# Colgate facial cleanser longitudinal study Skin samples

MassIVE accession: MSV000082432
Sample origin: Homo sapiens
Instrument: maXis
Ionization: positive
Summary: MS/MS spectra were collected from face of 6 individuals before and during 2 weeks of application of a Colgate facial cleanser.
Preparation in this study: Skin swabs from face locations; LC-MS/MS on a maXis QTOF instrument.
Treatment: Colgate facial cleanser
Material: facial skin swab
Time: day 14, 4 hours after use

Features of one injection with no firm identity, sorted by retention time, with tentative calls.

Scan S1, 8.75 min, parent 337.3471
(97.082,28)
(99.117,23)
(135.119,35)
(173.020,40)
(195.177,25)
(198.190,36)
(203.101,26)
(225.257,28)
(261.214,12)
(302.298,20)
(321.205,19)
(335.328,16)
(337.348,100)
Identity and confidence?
Ion formula probably C23H45O+. This ion alone may not settle the call.

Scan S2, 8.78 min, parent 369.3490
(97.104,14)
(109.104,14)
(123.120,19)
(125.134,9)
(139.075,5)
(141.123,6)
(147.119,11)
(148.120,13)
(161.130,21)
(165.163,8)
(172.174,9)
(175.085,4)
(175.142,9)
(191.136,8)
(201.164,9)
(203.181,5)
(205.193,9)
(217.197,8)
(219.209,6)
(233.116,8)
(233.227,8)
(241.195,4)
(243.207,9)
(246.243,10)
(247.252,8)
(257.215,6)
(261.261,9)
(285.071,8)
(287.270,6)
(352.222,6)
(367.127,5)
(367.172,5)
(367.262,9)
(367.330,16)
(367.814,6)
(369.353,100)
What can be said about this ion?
Ion formula probably C27H45+. This scan alone may not settle the call.

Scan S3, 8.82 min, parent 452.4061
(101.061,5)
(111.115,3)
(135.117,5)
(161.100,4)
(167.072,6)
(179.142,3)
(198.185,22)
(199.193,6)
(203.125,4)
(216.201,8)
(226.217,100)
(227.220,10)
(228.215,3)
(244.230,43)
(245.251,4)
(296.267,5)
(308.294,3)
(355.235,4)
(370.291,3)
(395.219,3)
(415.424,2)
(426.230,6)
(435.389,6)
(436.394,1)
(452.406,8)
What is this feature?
Ion formula probably C28H54NO3+. Confidence 0.68.
Fragment ions: 101.061: C5H9O2+ | 135.117: C10H15+ | 167.072: C9H11O3+ | 198.185: C12H24NO+ | 226.217: C14H28NO+ | 244.230: C14H30NO2+ | 435.389: C28H51O3+
